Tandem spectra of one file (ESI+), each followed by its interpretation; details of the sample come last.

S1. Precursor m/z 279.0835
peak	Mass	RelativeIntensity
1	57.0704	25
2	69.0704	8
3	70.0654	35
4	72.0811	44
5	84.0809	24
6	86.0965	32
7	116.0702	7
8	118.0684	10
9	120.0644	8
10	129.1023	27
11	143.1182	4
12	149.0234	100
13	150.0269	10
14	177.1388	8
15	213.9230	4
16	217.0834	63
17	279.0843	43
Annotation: Small ions: 120.0644 C4H10NO3+, 116.0702 C5H10NO2+, 86.0965 C5H12N+, 84.0809 C5H10N+, 72.0811 C4H10N+, 70.0654 C4H8N+, 69.0704 C5H9+, 57.0704 C4H9+. Commonly read as 86.0965 (leucine or isoleucine immonium), 84.0809 (lysine or pipecolate immonium), 70.0654 (proline immonium), though other structures fit. Tentative formulas, best first: C10H19N2O3S2+, score 0.43. Elutes at 1.9 min.

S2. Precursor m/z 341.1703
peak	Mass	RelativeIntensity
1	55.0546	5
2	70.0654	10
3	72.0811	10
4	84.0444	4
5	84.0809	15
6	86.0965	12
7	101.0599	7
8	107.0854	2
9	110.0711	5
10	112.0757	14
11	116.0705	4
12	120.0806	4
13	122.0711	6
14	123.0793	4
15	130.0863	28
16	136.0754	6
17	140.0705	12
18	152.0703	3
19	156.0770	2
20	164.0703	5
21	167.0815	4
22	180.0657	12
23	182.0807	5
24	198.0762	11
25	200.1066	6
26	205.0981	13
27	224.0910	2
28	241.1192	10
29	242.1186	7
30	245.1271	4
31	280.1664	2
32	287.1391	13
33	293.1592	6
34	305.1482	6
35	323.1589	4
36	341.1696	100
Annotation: Best ion formula, uncertain: C16H25N2O6+. (p = 0.52). Elutes at 1.9 min.
Annotated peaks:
  55.0546: C4H7+
  70.0654: C4H8N+
  72.0811: C4H10N+
  84.0444: C4H6NO+
  84.0809: C5H10N+
  86.0965: C5H12N+
  101.0599: C5H9O2+
  107.0854: C8H11+
  112.0757: C6H10NO+
  116.0705: C5H10NO2+
  120.0806: C8H10N+
  123.0793: C8H11O+
  130.0863: C6H12NO2+
  136.0754: C8H10NO+
  140.0705: C7H10NO2+
  152.0703: C8H10NO2+
  164.0703: C9H10NO2+
  167.0815: C8H11N2O2+
  180.0657: C9H10NO3+
  182.0807: C9H12NO3+
  198.0762: C9H12NO4+
  200.1066: C13H14NO+
  205.0981: C11H13N2O2+
  224.0910: C11H14NO4+
  241.1192: C11H17N2O4+
  242.1186: C15H16NO2+
  245.1271: C14H17N2O2+
  287.1391: C16H19N2O3+
  305.1482: C16H21N2O4+
  323.1589: C16H23N2O5+
  341.1696: precursor

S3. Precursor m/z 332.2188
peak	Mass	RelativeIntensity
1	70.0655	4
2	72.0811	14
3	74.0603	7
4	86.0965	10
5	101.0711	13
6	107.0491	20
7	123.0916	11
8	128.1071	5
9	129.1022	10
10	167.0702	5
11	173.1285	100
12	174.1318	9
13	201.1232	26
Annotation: Likely formula C15H29N3O5 ([M+H]+, ion C15H30N3O5+). (p = 0.93). Elutes at 1.9 min.
Annotated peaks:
  70.0655: C4H8N+
  72.0811: C4H10N+
  74.0603: C3H8NO+
  86.0965: C5H12N+
  101.0711: C4H9N2O+
  107.0491: C7H7O+
  123.0916: C7H11N2+
  128.1071: C7H14NO+
  129.1022: C6H13N2O+
  167.0702: C9H11O3+
  173.1285: C8H17N2O2+
  201.1232: C9H17N2O3+
Chance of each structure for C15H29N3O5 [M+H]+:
  Thr-Val-Leu, CC(C)CC(NC(=O)C(NC(=O)C(N)C(C)O)C(C)C)C(=O)O 0.20
  Thr-Val-Ile, CCC(C)C(NC(=O)C(NC(=O)C(N)C(C)O)C(C)C)C(=O)O 0.14
  something else 0.66

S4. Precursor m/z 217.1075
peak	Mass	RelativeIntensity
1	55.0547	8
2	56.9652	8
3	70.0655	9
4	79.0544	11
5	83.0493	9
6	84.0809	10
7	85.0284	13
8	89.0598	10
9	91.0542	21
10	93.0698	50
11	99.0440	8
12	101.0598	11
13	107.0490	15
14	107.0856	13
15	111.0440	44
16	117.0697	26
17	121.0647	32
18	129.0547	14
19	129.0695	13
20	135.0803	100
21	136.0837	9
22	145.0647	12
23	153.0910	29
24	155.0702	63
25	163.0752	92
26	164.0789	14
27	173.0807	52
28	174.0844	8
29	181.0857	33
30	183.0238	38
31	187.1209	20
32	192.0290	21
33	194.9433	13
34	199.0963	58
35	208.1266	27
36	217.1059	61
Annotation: Neutral losses: H2O to 199.0963, 2 H2O to 181.0857, 3 H2O to 163.0752, CH2O2 + H2O to 153.0910. Small ions: 107.0856 C8H11+, 93.0698 C7H9+, 89.0598 C4H9O2+, 85.0284 C4H5O2+, 84.0809 C5H10N+, 79.0544 C6H7+, 70.0655 C4H8N+, 55.0547 C4H7+. Elutes at 2.0 min.

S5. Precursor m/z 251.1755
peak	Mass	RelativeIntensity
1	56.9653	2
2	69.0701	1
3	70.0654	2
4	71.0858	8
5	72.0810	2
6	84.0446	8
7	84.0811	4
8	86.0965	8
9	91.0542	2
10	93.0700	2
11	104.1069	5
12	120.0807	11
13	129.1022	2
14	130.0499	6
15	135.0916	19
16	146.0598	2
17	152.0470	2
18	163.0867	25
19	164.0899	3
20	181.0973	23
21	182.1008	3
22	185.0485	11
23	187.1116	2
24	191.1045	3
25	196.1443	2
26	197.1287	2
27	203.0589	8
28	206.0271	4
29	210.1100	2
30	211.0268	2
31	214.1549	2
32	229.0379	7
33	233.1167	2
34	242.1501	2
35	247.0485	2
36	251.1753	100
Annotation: Likely formula C14H22N2O2 ([M+H]+, ion C14H23N2O2+). (p = 0.82). Elutes at 1.9 min.
Annotated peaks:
  69.0701: C5H9+
  70.0654: C4H8N+
  71.0858: C5H11+
  72.0810: C4H10N+
  84.0446: C4H6NO+
  84.0811: C5H10N+
  86.0965: C5H12N+
  91.0542: C7H7+
  93.0700: C7H9+
  104.1069: C5H14NO+
  120.0807: C8H10N+
  129.1022: C6H13N2O+
  135.0916: C8H11N2+
  163.0867: C9H11N2O+
  181.0973: C9H13N2O2+
  187.1116: C13H15O+
  197.1287: C10H17N2O2+
  251.1753: precursor

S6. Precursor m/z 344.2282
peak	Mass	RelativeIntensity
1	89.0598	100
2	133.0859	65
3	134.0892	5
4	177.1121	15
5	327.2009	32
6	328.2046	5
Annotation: Tentatively heptaethylene glycol, OCCOCCOCCOCCOCCOCCOCCO (C14H30O8, [M+NH4]+). (p = 0.70). Elutes at 1.9 min.
Annotated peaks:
  89.0598: C4H9O2+
  133.0859: C6H13O3+
  177.1121: C8H17O4+
  327.2009: C14H31O8+
Chance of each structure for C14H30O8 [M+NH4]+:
  heptaethylene glycol, OCCOCCOCCOCCOCCOCCOCCO 0.70
  something else 0.30

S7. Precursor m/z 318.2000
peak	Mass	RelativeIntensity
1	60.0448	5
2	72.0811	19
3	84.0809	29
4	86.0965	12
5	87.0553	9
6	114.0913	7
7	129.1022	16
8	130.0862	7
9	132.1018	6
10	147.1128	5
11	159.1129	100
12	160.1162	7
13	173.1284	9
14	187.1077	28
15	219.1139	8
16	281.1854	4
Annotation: Tentatively Ser-Val-Leu, CC(C)CC(NC(=O)C(NC(=O)C(N)CO)C(C)C)C(=O)O or a related isomer (C14H27N3O5, [M+H]+). (p = 0.51). Elutes at 1.9 min.
Annotated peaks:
  60.0448: C2H6NO+
  72.0811: C4H10N+
  84.0809: C5H10N+
  86.0965: C5H12N+
  87.0553: C3H7N2O+
  114.0913: C6H12NO+
  129.1022: C6H13N2O+
  130.0862: C6H12NO2+
  132.1018: C6H14NO2+
  147.1128: C6H15N2O2+
  159.1129: C7H15N2O2+
  173.1284: C8H17N2O2+
  187.1077: C8H15N2O3+
  219.1139: C12H15N2O2+
Chance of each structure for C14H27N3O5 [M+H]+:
  Ser-Val-Ile, CCC(C)C(NC(=O)C(NC(=O)C(N)CO)C(C)C)C(=O)O 0.20
  Ser-Val-Leu, CC(C)CC(NC(=O)C(NC(=O)C(N)CO)C(C)C)C(=O)O 0.15
  Ser-Leu-Val, CC(C)CC(NC(=O)C(N)CO)C(=O)NC(C(=O)O)C(C)C 0.07
  something else 0.58

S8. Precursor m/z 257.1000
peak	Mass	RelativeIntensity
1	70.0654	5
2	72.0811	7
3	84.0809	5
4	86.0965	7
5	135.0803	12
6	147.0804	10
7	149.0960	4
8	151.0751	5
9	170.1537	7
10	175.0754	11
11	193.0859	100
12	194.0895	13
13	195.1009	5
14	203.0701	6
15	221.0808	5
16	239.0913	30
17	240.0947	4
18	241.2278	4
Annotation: Likely formula C12H16O6 ([M+H]+, ion C12H17O6+). (p = 0.83). Elutes at 1.9 min.
Annotated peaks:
  135.0803: C9H11O+
  147.0804: C10H11O+
  149.0960: C10H13O+
  151.0751: C9H11O2+
  175.0754: C11H11O2+
  193.0859: C11H13O3+
  195.1009: C11H15O3+
  203.0701: C12H11O3+
  221.0808: C12H13O4+
  239.0913: C12H15O5+

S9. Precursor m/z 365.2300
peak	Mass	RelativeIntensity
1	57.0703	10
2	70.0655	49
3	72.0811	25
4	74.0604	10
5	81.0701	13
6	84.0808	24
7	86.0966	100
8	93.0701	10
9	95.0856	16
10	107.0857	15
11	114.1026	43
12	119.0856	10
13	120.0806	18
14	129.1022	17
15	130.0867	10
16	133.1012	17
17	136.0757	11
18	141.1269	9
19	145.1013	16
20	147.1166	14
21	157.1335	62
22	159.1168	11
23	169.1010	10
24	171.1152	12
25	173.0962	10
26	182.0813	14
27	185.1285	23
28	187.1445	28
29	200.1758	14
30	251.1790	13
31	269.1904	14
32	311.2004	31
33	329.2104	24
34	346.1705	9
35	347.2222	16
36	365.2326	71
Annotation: Neutral losses: 2 H2O to 329.2104, 3 H2O to 311.2004. Small ions: 169.1010 C13H13+, 159.1168 C12H15+, 147.1166 C11H15+, 145.1013 C11H13+, 133.1012 C10H13+, 120.0806 C8H10N+, 119.0856 C9H11+, 107.0857 C8H11+, 95.0856 C7H11+, 93.0701 C7H9+, 86.0966 C5H12N+, 84.0808 C5H10N+, 81.0701 C6H9+, 74.0604 C3H8NO+, 72.0811 C4H10N+, 70.0655 C4H8N+, 57.0703 C4H9+. Commonly read as 120.0806 (phenylalanine immonium), 86.0966 (leucine or isoleucine immonium), 84.0808 (lysine or pipecolate immonium), though other structures fit. Elutes at 1.9 min.

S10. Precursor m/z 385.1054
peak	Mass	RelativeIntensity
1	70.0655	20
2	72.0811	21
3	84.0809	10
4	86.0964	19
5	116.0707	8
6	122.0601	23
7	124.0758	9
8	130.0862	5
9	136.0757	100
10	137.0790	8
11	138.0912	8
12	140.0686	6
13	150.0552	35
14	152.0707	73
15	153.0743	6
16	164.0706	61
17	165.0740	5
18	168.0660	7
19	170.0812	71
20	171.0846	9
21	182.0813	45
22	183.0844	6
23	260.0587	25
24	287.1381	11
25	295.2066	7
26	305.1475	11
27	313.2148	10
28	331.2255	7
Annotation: Neutral losses: SO3 to 305.1475. Small ions: 116.0707 C5H10NO2+, 86.0964 C5H12N+, 84.0809 C5H10N+, 72.0811 C4H10N+, 70.0655 C4H8N+. Commonly read as 86.0964 (leucine or isoleucine immonium), 70.0655 (proline immonium), though other structures fit. Tentative formulas, best first: C16H21N2O7S+, score 0.18. Elutes at 1.9 min.

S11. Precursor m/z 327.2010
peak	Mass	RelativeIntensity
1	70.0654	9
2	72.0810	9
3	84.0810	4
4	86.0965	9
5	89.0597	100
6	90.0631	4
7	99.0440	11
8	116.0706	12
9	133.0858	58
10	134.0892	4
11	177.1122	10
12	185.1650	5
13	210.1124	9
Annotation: C14H30O8, seen as [M+H]+; assigned to heptaethylene glycol, OCCOCCOCCOCCOCCOCCOCCO. A better scan would help confirm this. (p = 0.92). Elutes at 1.9 min.
Annotated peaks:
  89.0597: C4H9O2+ (*CCOCCO)
  99.0440: C5H7O2+
  133.0858: C6H13O3+ (*CCOCCOCCO)
  177.1122: C8H17O4+ (*CCOCCOCCOCCO)
Chance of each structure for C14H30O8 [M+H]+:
  heptaethylene glycol, OCCOCCOCCOCCOCCOCCOCCO 0.92
  something else 0.08

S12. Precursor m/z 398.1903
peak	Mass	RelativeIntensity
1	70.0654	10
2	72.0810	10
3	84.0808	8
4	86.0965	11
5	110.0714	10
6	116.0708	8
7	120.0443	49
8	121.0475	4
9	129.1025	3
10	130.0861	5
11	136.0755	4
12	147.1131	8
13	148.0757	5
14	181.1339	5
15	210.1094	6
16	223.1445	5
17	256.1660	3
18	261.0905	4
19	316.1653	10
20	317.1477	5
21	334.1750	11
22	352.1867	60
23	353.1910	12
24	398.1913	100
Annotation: Best ion formula, uncertain: C18H28N3O7+. (p = 0.72). Elutes at 2.0 min.
Annotated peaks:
  70.0654: C4H8N+
  72.0810: C4H10N+
  84.0808: C5H10N+
  86.0965: C5H12N+
  110.0714: C5H8N3+
  116.0708: C5H10NO2+
  120.0443: C7H6NO+
  129.1025: C6H13N2O+
  130.0861: C6H12NO2+
  136.0755: C8H10NO+
  147.1131: C6H15N2O2+
  148.0757: C9H10NO+
  181.1339: C10H17N2O+
  210.1094: C6H16N3O5+
  223.1445: C12H19N2O2+
  256.1660: C12H22N3O3+
  316.1653: C17H22N3O3+
  317.1477: C17H21N2O4+
  334.1750: C17H24N3O4+
  352.1867: C17H26N3O5+
  398.1913: precursor

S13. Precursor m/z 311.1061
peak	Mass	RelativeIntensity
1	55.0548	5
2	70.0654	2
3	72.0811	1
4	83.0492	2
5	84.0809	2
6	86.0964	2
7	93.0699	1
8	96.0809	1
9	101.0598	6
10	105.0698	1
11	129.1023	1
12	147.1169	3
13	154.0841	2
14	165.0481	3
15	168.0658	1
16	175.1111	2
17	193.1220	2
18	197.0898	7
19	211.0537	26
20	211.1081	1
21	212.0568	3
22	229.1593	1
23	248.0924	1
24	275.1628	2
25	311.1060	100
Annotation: Neutral losses: C6H10O4 to 165.0481. Small ions: 147.1169 C11H15+, 86.0964 C5H12N+, 84.0809 C5H10N+, 72.0811 C4H10N+, 70.0654 C4H8N+, 55.0548 C4H7+. Tentative formulas, best first: C14H19N2O4S+, score 0.22. Elutes at 1.9 min.

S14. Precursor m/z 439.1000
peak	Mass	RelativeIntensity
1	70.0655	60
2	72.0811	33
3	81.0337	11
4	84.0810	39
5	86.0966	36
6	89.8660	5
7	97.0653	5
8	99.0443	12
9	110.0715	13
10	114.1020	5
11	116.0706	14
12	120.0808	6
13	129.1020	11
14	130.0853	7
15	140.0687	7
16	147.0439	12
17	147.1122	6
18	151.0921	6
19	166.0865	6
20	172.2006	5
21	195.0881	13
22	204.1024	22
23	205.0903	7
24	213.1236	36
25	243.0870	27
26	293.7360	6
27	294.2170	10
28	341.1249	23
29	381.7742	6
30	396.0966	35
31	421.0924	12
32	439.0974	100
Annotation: Neutral losses: HNCO to 396.0966, H3PO4 to 341.1249. Small ions: 147.1122 C6H15N2O2+, 120.0808 C8H10N+, 116.0706 C5H10NO2+, 114.1020 C5H12N3+, 86.0966 C5H12N+, 84.0810 C5H10N+, 72.0811 C4H10N+, 70.0655 C4H8N+. Commonly read as 86.0966 (leucine or isoleucine immonium), 84.0810 (lysine or pipecolate immonium), 70.0655 (proline immonium), though other structures fit. Tentative formulas, best first: C17H20N4O8P+, score 0.42. Elutes at 1.9 min.

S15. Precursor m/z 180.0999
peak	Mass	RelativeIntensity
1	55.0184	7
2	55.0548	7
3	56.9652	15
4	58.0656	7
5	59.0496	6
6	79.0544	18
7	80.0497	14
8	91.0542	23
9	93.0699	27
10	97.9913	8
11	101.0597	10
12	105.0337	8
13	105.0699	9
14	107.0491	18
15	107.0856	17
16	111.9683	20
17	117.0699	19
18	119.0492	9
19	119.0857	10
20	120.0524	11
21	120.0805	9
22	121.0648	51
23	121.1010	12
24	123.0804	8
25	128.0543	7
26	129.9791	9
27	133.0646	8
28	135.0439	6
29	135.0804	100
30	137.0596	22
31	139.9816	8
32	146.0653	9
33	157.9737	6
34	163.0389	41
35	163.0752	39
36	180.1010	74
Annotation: Small ions: 120.0805 C8H10N+, 93.0699 C7H9+, 91.0542 C7H7+, 59.0496 C3H7O+, 58.0656 C3H8N+, 55.0548 C4H7+, 55.0184 C3H3O+. Commonly read as 91.0542 (benzyl or tropylium), though other structures fit. Elutes at 1.9 min.

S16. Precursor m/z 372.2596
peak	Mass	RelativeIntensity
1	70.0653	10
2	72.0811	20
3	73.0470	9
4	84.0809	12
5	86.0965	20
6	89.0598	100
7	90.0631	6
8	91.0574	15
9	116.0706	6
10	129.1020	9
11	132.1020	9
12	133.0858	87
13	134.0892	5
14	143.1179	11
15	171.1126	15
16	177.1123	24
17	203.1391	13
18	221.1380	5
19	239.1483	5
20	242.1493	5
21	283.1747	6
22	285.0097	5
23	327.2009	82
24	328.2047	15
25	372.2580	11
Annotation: Best ion formula, uncertain: C16H38NO8+. Likely class: Organooxygen compounds. (p = 0.87). Elutes at 1.9 min.
Annotated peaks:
  89.0598: C4H9O2+
  133.0858: C6H13O3+
  177.1123: C8H17O4+
  239.1483: C10H23O6+
  283.1747: C12H27O7+
  327.2009: C14H31O8+
  372.2580: precursor

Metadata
Source: Rattus norvegicus
Instrument: Q Exactive
Study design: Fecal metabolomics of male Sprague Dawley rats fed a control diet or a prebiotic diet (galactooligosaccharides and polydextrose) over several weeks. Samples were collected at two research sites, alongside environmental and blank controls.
Run details: material: feces
Dataset: ONR RatStudy
Keywords: Sleep Deprivation
